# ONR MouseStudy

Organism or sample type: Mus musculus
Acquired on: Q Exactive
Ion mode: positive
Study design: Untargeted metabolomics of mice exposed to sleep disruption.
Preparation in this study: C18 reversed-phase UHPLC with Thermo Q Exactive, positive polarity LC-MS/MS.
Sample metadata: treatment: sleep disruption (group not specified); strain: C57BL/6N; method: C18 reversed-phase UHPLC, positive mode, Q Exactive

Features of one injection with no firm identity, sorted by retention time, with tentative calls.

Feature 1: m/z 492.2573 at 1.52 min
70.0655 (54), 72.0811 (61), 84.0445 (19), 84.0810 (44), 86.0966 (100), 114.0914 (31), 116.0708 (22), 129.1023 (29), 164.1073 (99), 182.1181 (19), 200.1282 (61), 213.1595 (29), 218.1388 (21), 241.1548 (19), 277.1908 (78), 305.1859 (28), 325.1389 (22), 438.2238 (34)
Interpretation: Fragments with one fitting formula: 164.1073 C10H14NO+, 116.0708 C5H10NO2+, 86.0966 C5H12N+, 84.0810 C5H10N+, 84.0445 C4H6NO+, 72.0811 C4H10N+, 70.0655 C4H8N+. No formula scored well. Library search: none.

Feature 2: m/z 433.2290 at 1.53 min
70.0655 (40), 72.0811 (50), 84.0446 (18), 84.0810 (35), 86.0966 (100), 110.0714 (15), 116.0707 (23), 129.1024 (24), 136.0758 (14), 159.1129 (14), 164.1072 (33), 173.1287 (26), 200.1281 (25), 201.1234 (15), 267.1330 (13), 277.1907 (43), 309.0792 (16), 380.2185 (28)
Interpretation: Ion formula probably C18H33N4O8+. A better scan would help confirm this. Estimated probability 0.53.
Peak formulas, by exact mass: m/z 70.0655 C4H8N+ | m/z 72.0811 C4H10N+ | m/z 84.0446 C4H6NO+ | m/z 84.0810 C5H10N+ | m/z 86.0966 C5H12N+ | m/z 110.0714 C5H8N3+ | m/z 116.0707 C5H10NO2+ | m/z 136.0758 C8H10NO+ | m/z 159.1129 C7H15N2O2+ | m/z 164.1072 C10H14NO+ | m/z 173.1287 C8H17N2O2+ | m/z 200.1281 C10H18NO3+ | m/z 201.1234 C9H17N2O3+ | m/z 267.1330 C13H19N2O4+ | m/z 277.1907 C16H25N2O2+

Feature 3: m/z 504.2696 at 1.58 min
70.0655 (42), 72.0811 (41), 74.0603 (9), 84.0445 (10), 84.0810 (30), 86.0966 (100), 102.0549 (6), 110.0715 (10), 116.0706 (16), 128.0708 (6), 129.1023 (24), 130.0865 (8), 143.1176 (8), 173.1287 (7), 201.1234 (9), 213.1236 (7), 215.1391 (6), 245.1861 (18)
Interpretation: Fragments with one fitting formula: 130.0865 C6H12NO2+, 128.0708 C6H10NO2+, 116.0706 C5H10NO2+, 102.0549 C4H8NO2+, 86.0966 C5H12N+, 84.0810 C5H10N+, 84.0445 C4H6NO+, 74.0603 C3H8NO+, 72.0811 C4H10N+, 70.0655 C4H8N+. Formula candidates: C26H38N3O7+ (score 0.17, explains 100%). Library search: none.

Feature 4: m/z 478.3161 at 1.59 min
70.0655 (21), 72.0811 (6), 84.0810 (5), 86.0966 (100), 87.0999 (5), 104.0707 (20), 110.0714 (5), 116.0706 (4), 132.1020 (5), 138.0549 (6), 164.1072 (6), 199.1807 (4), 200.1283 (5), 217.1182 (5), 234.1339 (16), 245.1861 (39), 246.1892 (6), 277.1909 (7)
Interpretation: Fragments with one fitting formula: 164.1072 C10H14NO+, 104.0707 C4H10NO2+, 86.0966 C5H12N+, 72.0811 C4H10N+, 70.0655 C4H8N+. No formula scored well. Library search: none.

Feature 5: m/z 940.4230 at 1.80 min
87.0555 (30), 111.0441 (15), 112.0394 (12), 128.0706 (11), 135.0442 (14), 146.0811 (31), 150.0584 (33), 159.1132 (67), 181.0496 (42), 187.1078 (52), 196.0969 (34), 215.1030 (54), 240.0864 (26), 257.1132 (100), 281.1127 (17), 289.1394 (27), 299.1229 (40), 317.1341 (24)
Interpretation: Fragments with one fitting formula: 146.0811 C6H12NO3+, 112.0394 C5H6NO2+, 87.0555 C3H7N2O+. No formula scored well. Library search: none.

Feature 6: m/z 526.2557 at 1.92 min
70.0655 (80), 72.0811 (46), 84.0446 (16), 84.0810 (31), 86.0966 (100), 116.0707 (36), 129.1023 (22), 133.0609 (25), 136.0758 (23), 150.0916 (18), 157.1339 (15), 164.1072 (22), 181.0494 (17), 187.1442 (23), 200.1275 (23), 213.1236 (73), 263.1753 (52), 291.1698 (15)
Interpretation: Fragments with one fitting formula: 164.1072 C10H14NO+, 157.1339 C8H17N2O+, 150.0916 C9H12NO+, 116.0707 C5H10NO2+, 86.0966 C5H12N+, 84.0810 C5H10N+, 84.0446 C4H6NO+, 72.0811 C4H10N+, 70.0655 C4H8N+. No formula scored well. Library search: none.

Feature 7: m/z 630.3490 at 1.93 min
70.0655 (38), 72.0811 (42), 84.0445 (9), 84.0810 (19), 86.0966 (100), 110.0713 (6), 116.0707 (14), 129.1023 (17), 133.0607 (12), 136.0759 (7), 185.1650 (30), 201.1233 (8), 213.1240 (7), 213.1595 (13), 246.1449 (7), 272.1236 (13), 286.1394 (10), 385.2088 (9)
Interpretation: Fragments with one fitting formula: 136.0759 C8H10NO+, 116.0707 C5H10NO2+, 86.0966 C5H12N+, 84.0810 C5H10N+, 84.0445 C4H6NO+, 72.0811 C4H10N+, 70.0655 C4H8N+. No formula scored well. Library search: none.

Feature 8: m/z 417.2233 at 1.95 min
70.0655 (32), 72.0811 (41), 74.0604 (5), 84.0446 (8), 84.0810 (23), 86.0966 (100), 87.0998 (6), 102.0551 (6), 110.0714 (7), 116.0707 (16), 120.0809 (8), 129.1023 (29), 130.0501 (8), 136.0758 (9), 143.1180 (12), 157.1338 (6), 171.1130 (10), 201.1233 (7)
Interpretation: Fragments with one fitting formula: 157.1338 C8H17N2O+, 143.1180 C7H15N2O+, 136.0758 C8H10NO+, 130.0501 C5H8NO3+, 120.0809 C8H10N+, 116.0707 C5H10NO2+, 102.0551 C4H8NO2+, 86.0966 C5H12N+, 84.0810 C5H10N+, 84.0446 C4H6NO+, 72.0811 C4H10N+, 70.0655 C4H8N+. Formula candidates: C19H33N2O8+ (score 0.35, explains 93%). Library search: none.

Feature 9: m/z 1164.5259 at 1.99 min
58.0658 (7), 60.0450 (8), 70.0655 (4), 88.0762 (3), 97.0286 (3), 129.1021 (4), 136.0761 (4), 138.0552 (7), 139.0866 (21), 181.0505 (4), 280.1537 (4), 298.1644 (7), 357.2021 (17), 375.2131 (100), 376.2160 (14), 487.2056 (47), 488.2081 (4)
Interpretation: Fragments with one fitting formula: 138.0552 C7H8NO2+, 60.0450 C2H6NO+, 58.0658 C3H8N+. No formula scored well. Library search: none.

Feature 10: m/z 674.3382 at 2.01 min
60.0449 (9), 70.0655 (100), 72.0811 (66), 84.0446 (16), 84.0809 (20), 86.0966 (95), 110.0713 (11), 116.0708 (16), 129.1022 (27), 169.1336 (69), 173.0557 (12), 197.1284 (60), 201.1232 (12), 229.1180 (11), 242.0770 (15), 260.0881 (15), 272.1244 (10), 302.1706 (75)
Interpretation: Fragments with one fitting formula: 173.0557 C6H9N2O4+, 116.0708 C5H10NO2+, 86.0966 C5H12N+, 84.0809 C5H10N+, 84.0446 C4H6NO+, 72.0811 C4H10N+, 70.0655 C4H8N+, 60.0449 C2H6NO+. No formula scored well. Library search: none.

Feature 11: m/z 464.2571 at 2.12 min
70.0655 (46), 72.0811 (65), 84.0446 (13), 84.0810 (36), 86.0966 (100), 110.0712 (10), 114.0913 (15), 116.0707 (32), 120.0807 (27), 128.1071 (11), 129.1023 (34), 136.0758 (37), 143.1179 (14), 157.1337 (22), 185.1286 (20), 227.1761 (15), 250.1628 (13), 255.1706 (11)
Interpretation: Fragments with one fitting formula: 157.1337 C8H17N2O+, 128.1071 C7H14NO+, 120.0807 C8H10N+, 116.0707 C5H10NO2+, 110.0712 C5H8N3+, 86.0966 C5H12N+, 84.0810 C5H10N+, 84.0446 C4H6NO+, 72.0811 C4H10N+, 70.0655 C4H8N+. Formula candidates: C24H38N3O4S+ (score 0.24, explains 100%). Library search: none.

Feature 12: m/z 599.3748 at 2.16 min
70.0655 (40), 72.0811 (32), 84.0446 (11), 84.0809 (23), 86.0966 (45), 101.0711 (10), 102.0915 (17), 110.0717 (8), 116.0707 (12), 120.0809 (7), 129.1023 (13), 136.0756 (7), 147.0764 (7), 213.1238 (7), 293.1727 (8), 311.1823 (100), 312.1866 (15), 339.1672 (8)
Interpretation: Fragments with one fitting formula: 147.0764 C5H11N2O3+, 120.0809 C8H10N+, 116.0707 C5H10NO2+, 102.0915 C5H12NO+, 101.0711 C4H9N2O+, 86.0966 C5H12N+, 84.0809 C5H10N+, 84.0446 C4H6NO+, 72.0811 C4H10N+, 70.0655 C4H8N+. No formula scored well. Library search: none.

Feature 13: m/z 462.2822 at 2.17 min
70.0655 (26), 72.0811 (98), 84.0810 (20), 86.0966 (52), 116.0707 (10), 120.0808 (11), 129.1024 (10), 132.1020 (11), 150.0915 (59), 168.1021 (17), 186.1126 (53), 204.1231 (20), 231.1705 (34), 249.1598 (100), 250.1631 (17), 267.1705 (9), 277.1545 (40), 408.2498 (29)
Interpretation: Neutral losses: 3 H2O to 408.2498. Fragments with one fitting formula: 150.0915 C9H12NO+, 120.0808 C8H10N+, 116.0707 C5H10NO2+, 86.0966 C5H12N+, 84.0810 C5H10N+, 72.0811 C4H10N+, 70.0655 C4H8N+. No formula scored well. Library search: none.

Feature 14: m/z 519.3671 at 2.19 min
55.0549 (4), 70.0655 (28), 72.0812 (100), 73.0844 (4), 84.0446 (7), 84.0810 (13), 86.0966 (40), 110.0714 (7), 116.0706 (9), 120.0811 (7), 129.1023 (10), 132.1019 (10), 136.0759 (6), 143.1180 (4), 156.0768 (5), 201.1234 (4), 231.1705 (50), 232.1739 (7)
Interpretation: Fragments with one fitting formula: 136.0759 C8H10NO+, 120.0811 C8H10N+, 116.0706 C5H10NO2+, 86.0966 C5H12N+, 84.0810 C5H10N+, 84.0446 C4H6NO+, 72.0812 C4H10N+, 70.0655 C4H8N+. No formula scored well. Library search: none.

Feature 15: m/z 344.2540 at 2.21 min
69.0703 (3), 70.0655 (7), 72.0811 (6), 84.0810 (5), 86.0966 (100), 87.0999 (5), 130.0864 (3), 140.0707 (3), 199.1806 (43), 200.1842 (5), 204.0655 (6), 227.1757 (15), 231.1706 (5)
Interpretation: [M+H]+ of C17H33N3O4; a weak lead is Leu-Ile-Val, CCC(C)C(NC(=O)C(N)CC(C)C)C(=O)NC(C(=O)O)C(C)C or something close to it. Estimated probability 0.51.
Peak formulas, by exact mass: m/z 70.0655 C4H8N+ | m/z 72.0811 C4H10N+ | m/z 84.0810 C5H10N+ | m/z 86.0966 C5H12N+ | m/z 199.1806 C11H23N2O+ | m/z 227.1757 C12H23N2O2+ | m/z 231.1706 C11H23N2O3+
Ranked candidates for C17H33N3O4 [M+H]+: Leu-Leu-Val, CC(C)CC(N)C(=O)NC(CC(C)C)C(=O)NC(C(=O)O)C(C)C, p=5% | Ile-Leu-Val, CCC(C)C(N)C(=O)NC(CC(C)C)C(=O)NC(C(=O)O)C(C)C, p=3% | Leu-Ile-Val, CCC(C)C(NC(=O)C(N)CC(C)C)C(=O)NC(C(=O)O)C(C)C, p=3% | not listed, p=89%

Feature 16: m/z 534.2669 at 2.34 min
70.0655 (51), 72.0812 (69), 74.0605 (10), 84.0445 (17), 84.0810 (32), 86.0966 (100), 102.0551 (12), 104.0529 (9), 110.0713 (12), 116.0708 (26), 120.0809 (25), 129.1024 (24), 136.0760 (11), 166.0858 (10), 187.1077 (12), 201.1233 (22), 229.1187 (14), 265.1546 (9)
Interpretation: Fragments with one fitting formula: 136.0760 C8H10NO+, 120.0809 C8H10N+, 116.0708 C5H10NO2+, 110.0713 C5H8N3+, 102.0551 C4H8NO2+, 86.0966 C5H12N+, 84.0810 C5H10N+, 84.0445 C4H6NO+, 74.0605 C3H8NO+, 72.0812 C4H10N+, 70.0655 C4H8N+. Formula candidates: C23H40N3O11+ (score 0.20, explains 94%). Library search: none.

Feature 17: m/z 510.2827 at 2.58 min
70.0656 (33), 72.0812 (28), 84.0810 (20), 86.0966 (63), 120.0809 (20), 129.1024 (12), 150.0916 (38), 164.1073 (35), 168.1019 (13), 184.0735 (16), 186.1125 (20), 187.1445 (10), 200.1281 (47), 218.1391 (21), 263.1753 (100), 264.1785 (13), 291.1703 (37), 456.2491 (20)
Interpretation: Fragments with one fitting formula: 164.1073 C10H14NO+, 150.0916 C9H12NO+, 120.0809 C8H10N+, 86.0966 C5H12N+, 84.0810 C5H10N+, 72.0812 C4H10N+, 70.0656 C4H8N+. No formula scored well. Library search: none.

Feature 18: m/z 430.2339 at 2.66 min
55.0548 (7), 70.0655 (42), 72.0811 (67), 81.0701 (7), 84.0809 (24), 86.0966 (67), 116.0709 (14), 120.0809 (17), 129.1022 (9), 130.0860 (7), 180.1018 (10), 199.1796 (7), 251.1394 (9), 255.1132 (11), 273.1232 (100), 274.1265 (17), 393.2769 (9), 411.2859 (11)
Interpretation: Fragments with one fitting formula: 120.0809 C8H10N+, 116.0709 C5H10NO2+, 86.0966 C5H12N+, 84.0809 C5H10N+, 81.0701 C6H9+, 72.0811 C4H10N+, 70.0655 C4H8N+, 55.0548 C4H7+. Formula candidates: C23H32N3O5+ (score 0.36, explains 88%). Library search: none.

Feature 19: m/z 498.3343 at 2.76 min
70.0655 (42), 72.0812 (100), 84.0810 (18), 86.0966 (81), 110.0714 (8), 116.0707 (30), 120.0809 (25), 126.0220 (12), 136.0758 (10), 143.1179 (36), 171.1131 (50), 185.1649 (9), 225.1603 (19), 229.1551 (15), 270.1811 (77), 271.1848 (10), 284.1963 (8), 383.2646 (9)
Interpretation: Fragments with one fitting formula: 120.0809 C8H10N+, 116.0707 C5H10NO2+, 86.0966 C5H12N+, 84.0810 C5H10N+, 72.0812 C4H10N+, 70.0655 C4H8N+. No formula scored well. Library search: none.

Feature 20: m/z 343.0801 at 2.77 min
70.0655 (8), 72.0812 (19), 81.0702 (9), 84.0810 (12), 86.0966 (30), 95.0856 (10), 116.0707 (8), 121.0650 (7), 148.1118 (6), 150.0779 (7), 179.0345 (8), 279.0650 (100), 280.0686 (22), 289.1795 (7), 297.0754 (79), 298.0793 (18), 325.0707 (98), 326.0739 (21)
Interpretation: Neutral losses: H2O to 325.0707, CH2O2 to 297.0754, CH2O2 + H2O to 279.0650. Fragments with one fitting formula: 121.0650 C8H9O+, 116.0707 C5H10NO2+, 95.0856 C7H11+, 86.0966 C5H12N+, 84.0810 C5H10N+, 81.0702 C6H9+, 72.0812 C4H10N+, 70.0655 C4H8N+. Formula candidates: C13H16ClN4O5+ (score 0.19, explains 81%). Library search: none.

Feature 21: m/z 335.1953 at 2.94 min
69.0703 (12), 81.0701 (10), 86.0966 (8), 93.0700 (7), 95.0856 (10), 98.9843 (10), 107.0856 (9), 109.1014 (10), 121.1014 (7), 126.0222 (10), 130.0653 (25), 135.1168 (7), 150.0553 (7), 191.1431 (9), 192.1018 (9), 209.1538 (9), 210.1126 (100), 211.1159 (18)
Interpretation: Fragments with one fitting formula: 135.1168 C10H15+, 130.0653 C9H8N+, 109.1014 C8H13+, 107.0856 C8H11+, 95.0856 C7H11+, 93.0700 C7H9+, 86.0966 C5H12N+, 81.0701 C6H9+, 69.0703 C5H9+. Formula candidates: C18H27N2O4+ (score 0.16, explains 89%). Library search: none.

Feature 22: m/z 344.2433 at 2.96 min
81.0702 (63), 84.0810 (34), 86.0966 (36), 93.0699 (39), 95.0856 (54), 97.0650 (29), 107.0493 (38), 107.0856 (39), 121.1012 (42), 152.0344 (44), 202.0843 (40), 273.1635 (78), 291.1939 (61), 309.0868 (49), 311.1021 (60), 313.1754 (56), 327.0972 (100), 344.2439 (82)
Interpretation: Ion formula probably C18H34NO5+. A better scan would help confirm this. Estimated probability 0.90.
Peak formulas, by exact mass: m/z 81.0702 C6H9+ | m/z 84.0810 C5H10N+ | m/z 86.0966 C5H12N+ | m/z 93.0699 C7H9+ | m/z 95.0856 C7H11+ | m/z 97.0650 C6H9O+ | m/z 107.0493 C7H7O+ | m/z 107.0856 C8H11+ | m/z 152.0344 C7H6NO3+ | m/z 291.1939 C18H27O3+ loss of 2 H2O + NH3 | m/z 344.2439 C18H34NO5+ (precursor)

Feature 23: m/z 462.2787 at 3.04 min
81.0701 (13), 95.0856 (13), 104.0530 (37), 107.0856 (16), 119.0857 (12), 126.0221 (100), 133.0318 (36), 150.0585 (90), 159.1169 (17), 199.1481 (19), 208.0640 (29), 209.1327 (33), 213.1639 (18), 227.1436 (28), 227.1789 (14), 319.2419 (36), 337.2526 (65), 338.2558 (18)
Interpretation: Fragments with one fitting formula: 159.1169 C12H15+, 119.0857 C9H11+, 107.0856 C8H11+, 95.0856 C7H11+, 81.0701 C6H9+. Formula candidates: C25H40N3O3S+ (score 0.25, explains 100%). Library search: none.

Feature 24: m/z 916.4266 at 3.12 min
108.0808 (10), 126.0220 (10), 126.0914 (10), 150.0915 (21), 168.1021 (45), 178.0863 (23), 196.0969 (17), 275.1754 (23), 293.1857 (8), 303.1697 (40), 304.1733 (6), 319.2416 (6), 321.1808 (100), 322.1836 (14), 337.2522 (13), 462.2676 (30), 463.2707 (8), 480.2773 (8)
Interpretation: Fragments with one fitting formula: 150.0915 C9H12NO+, 108.0808 C7H10N+. No formula scored well. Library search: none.

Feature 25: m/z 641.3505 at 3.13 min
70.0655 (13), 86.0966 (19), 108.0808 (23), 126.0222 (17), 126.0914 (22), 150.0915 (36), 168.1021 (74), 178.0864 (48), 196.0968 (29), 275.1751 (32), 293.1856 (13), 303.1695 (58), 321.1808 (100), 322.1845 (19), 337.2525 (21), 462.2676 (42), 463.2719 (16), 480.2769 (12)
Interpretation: The ion at 321.1808 would be the monomer if this is a proton-bound dimer. Fragments with one fitting formula: 150.0915 C9H12NO+, 126.0914 C7H12NO+, 108.0808 C7H10N+, 86.0966 C5H12N+, 70.0655 C4H8N+. No formula scored well. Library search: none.
